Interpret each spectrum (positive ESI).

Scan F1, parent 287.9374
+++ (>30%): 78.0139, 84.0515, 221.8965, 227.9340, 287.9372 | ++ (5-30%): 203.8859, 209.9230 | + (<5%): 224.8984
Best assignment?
Likely inorganic or metal-containing ion. (p = 0.65). Retention 0.8 min.

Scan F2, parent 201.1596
+++ (>30%): 72.0450 [C3H6NO+ (C7H15NO lost)], 201.1595 [precursor] | ++ (5-30%): 98.0968 [C6H12N+ (C4H9NO2 lost)], 121.1012 [C9H13+ (CH8N2O2 lost)], 123.0805 [C8H11O+ (C2H10N2O lost)], 128.9509, 155.9746, 156.9825, 169.1334 [C9H17N2O+ (CH4O lost)], 177.9562 | + (<5%): 141.9586, 146.9613, 151.0753, 159.9698
Identity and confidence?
Likely formula C10H20N2O2 ([M+H]+, ion C10H21N2O2+). (p = 0.76). Retention 2.1 min.

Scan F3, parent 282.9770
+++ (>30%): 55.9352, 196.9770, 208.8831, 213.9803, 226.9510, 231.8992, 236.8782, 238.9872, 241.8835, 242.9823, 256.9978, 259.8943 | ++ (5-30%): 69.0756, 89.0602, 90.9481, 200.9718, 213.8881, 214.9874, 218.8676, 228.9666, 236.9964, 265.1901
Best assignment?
Likely inorganic or metal-containing ion. (p = 0.80). Retention 2.5 min.

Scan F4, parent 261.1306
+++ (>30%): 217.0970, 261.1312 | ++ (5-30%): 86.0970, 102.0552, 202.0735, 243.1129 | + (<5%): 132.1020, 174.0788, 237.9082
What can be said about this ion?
Composition C10H22NaO6+; not identified further. This ion alone may not settle the call. Retention 2.0 min.

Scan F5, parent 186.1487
+++ (>30%): 60.0451 [C2H6NO+ (C8H14O lost)], 95.0496 [C6H7O+ (C4H13NO lost)], 109.1015 [C8H13+ (C2H7NO2 lost)], 151.1117 [C10H15O+ (H2O + NH3 lost)], 162.9673, 168.1382 [C10H18NO+ (H2O lost)], 186.1488 [precursor] | ++ (5-30%): 75.9360, 94.0656 [C6H8N+ (C4H12O2 lost)], 100.9674, 107.0858 [C8H11+ (C2H9NO2 lost)], 115.9543, 116.9621, 118.9777, 127.1118 [C8H15O+ (C2H5NO lost)], 132.9569, 133.9647, 134.9726, 138.0549, 139.1117 [C9H15O+ (CH5NO lost)], 144.9568, 150.9673
What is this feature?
Likely formula C10H19NO2 ([M+H]+, ion C10H20NO2+). (p = 0.71). Retention 2.1 min.
Possible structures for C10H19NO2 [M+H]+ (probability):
  Atagabalin, CC1CC(CN)(CC(=O)O)CC1C 0.13
  something else 0.87

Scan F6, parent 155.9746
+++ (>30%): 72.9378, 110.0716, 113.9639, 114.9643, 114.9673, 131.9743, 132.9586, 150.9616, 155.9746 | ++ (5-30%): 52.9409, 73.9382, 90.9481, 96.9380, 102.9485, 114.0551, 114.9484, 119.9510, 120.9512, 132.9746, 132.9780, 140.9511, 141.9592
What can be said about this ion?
Likely inorganic or metal-containing ion. (p = 0.65). Retention 0.3 min.

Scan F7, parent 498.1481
+++ (>30%): 93.0550 [C3H9O3+] | ++ (5-30%): 57.0342 [C3H5O+], 75.0447 [C3H7O2+], 96.8789, 96.8816, 97.0288 [C5H5O2+], 98.0321, 109.0288 [C6H5O2+], 127.0390 [C6H7O3+], 143.0693, 155.1917, 191.0007 [C6H7O5S+], 209.0110, 214.8669, 227.0223 [C6H11O7S+], 236.2989, 265.0379 [C9H13O7S+], 272.9373 [C4HO14+], 319.0688, 322.1273, 328.7318, 387.3744
What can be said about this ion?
Likely formula C15H28O15S ([M+NH4]+, ion C15H32NO15S+). Likely class: Glycerolipids. (p = 0.88). Retention 0.8 min.

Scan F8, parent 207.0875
+++ (>30%): 137.0457 [C5H5N4O+ (C4H6O lost)], 207.0875 [precursor] | ++ (5-30%): 71.0498 [C4H7O+ (C5H4N4O lost)], 201.9427
What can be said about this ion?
Tentative composition C9H11N4O2+. The call may need more than this one scan. (p = 0.81). Retention 1.5 min.
Possible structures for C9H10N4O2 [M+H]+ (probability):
  CC(=O)CCn1cnc2c(=O)[nH]cnc21 (in silico) 0.07
  CC(=O)CCn1cnc2nc[nH]c(=O)c21 (in silico) 0.05
  something else 0.88

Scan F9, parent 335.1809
+++ (>30%): 86.0969 [C5H12N+], 138.0549 [C7H8NO2+ (C7H19NO5 lost)], 168.0654 [C8H10NO3+ (C6H17NO4 lost)], 186.0760 [C8H12NO4+ (C6H15NO3 lost)], 290.1232 [C12H20NO7+ (C2H7N lost)] | ++ (5-30%): 84.0449 [C4H6NO+], 103.0393 [C4H7O3+], 126.0550 [C6H8NO2+], 132.1020 [C6H14NO2+], 144.0655 [C6H10NO3+ (C8H17NO4 lost)], 198.1122 [C10H16NO3+ (C4H11NO4 lost)], 317.1702, 335.1809 [precursor] | + (<5%): 68.9386, 98.0604 [C5H8NO+], 206.1384 [C9H20NO4+ (C5H7NO3 lost)]
What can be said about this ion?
Tentative composition C14H27N2O7+. (p = 0.77). Retention 2.1 min.

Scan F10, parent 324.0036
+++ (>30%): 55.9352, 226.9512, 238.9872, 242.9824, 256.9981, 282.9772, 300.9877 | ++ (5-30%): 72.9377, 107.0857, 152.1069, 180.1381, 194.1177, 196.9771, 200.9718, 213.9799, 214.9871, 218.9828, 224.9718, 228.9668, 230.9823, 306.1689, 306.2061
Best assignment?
Likely inorganic or metal-containing ion. (p = 0.80). Retention 2.5 min.

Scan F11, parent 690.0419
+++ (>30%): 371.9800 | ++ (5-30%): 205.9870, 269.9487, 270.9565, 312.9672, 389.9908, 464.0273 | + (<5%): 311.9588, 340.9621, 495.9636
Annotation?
Likely inorganic or metal-containing ion. (p = 0.80). Retention 0.7 min.

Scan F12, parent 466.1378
+++ (>30%): 120.0810 [C8H10N+], 240.1228 [C12H18NO4+] | ++ (5-30%): 103.0393 [C4H7O3+], 166.0499 [C8H8NO3+], 222.1123 [C12H16NO3+], 466.1377 [precursor]
Annotation?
Tentative composition C18H28NO11S+. (p = 0.65). Retention 1.7 min.
Possible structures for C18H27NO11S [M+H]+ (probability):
  NC(Cc1ccccc1)C(=O)OCC(O)COC1OC(CS(=O)(=O)O)C(O)C(O)C1O (in silico) 0.14
  something else 0.86

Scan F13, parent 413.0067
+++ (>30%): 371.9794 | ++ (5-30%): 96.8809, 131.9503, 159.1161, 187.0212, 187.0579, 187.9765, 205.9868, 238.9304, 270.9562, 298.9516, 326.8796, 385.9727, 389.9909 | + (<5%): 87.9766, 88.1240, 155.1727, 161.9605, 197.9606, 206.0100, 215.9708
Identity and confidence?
Likely inorganic or metal-containing ion. (p = 0.65). Retention 0.7 min.

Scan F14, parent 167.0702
+++ (>30%): 84.9602, 125.0598 [C7H9O2+ (C2H2O lost)], 149.0596 [C9H9O2+ (H2O lost)], 167.0702 [precursor] | ++ (5-30%): 79.0548 [C6H7+ (C3H4O3 lost)], 81.0704 [C6H9+ (C3H2O3 lost)], 93.0703 [C7H9+ (C2H2O3 lost)], 95.0496 [C6H7O+ (C3H4O2 lost)], 95.0859 [C7H11+ (C2O3 lost)], 97.0288 [C5H5O2+ (C4H6O lost)], 97.0652 [C6H9O+ (C3H2O2 lost)], 102.9706, 107.0495 [C7H7O+ (C2H4O2 lost)], 107.0858, 109.0650 [C7H9O+ (C2H2O2 lost)], 111.0807 [C7H11O+ (C2O2 lost)], 121.0649 [C8H9O+ (CH2O2 lost)], 121.1013, 123.0805 [C8H11O+ (CO2 lost)], 139.0753 [C8H11O2+ (CO lost)], 143.9666, 149.0960
Identity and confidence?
Likely formula C9H10O3 ([M+H]+, ion C9H11O3+). (p = 0.81). Retention 2.3 min.

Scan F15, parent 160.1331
+++ (>30%): 86.0969 [C5H12N+ (C3H6O2 lost)], 113.9639 | ++ (5-30%): 55.9352, 56.9356, 72.9377, 83.0860 [C6H11+ (C2H7NO2 lost)], 90.9481, 111.0807 [C7H11O+ (CH7NO lost)], 128.9508, 129.9502, 131.9742, 135.9453, 146.9612, 147.9617, 147.9643, 153.9557, 160.1330 [precursor] | + (<5%): 125.9610, 129.9544, 136.9450
Which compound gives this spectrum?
Composition C8H18NO2+; not identified further. A better scan would help confirm this. (p = 0.98). Retention 2.4 min.

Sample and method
Source given for the study: environmental samples
Study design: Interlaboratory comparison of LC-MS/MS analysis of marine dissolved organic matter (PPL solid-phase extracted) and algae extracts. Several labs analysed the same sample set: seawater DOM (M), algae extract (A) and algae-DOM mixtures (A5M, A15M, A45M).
Sample: extract: PPL solid-phase extraction; method: laboratory 9; material: algae extract
Title: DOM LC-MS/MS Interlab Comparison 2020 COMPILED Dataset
